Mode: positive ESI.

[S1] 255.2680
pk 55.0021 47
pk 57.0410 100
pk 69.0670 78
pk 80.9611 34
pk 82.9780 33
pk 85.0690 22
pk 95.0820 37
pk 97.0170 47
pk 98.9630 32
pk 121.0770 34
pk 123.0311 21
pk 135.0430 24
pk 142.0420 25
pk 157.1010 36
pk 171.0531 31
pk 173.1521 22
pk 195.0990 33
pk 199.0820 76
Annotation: No confident match or formula. Observed at 2187 s.

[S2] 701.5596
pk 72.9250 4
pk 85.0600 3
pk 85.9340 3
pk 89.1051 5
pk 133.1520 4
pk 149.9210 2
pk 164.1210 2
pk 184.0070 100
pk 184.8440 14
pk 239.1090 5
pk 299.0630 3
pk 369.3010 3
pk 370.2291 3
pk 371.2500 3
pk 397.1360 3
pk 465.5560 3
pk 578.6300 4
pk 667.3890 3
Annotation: Best ion formula, uncertain: C39H78N2O6P+. Observed at 2187 s.

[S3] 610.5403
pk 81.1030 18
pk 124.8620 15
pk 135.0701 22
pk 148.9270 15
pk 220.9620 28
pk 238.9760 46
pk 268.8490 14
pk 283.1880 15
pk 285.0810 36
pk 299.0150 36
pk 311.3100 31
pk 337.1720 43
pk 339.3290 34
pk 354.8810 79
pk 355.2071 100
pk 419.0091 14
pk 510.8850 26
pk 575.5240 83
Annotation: Best ion formula, uncertain: C37H72NO5+. Observed at 2189 s.

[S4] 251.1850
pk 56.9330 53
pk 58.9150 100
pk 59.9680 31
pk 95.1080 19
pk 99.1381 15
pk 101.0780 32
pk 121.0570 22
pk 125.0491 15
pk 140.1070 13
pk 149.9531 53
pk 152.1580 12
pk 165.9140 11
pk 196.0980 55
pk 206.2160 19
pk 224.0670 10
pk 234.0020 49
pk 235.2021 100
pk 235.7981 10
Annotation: Unknown. Observed at 2193 s.

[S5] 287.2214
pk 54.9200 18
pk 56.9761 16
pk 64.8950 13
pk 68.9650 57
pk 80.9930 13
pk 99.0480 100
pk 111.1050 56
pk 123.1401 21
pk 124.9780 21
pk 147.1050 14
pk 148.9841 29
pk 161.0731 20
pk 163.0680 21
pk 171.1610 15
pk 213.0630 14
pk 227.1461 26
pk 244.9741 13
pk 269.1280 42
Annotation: Best ion formula, uncertain: C16H31O4+. This scan alone may not settle the call. Some main peaks are unassigned, so the spectrum may be mixed. Observed at 2194 s.

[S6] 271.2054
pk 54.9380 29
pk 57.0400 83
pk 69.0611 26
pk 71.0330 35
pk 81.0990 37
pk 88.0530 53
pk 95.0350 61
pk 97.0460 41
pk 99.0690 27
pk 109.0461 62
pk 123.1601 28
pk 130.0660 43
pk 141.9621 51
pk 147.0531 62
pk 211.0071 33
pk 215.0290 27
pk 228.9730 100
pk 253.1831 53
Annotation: No annotation. Observed at 2194 s.

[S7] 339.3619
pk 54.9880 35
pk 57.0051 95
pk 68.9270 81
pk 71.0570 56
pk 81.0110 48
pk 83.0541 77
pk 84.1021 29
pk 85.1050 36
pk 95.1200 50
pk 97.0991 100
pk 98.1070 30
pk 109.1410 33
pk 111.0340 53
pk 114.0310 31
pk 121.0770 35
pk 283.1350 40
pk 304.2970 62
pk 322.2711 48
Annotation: Unassigned. Observed at 2196 s.

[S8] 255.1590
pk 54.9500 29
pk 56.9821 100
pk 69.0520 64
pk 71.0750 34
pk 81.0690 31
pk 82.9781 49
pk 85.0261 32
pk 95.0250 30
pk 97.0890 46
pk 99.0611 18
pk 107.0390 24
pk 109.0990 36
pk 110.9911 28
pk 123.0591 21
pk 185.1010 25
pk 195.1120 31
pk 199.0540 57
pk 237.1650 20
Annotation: No annotation. Observed at 2196 s.

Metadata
Organism or sample type: Homo sapiens
Instrument: Orbitrap Eclipse
Study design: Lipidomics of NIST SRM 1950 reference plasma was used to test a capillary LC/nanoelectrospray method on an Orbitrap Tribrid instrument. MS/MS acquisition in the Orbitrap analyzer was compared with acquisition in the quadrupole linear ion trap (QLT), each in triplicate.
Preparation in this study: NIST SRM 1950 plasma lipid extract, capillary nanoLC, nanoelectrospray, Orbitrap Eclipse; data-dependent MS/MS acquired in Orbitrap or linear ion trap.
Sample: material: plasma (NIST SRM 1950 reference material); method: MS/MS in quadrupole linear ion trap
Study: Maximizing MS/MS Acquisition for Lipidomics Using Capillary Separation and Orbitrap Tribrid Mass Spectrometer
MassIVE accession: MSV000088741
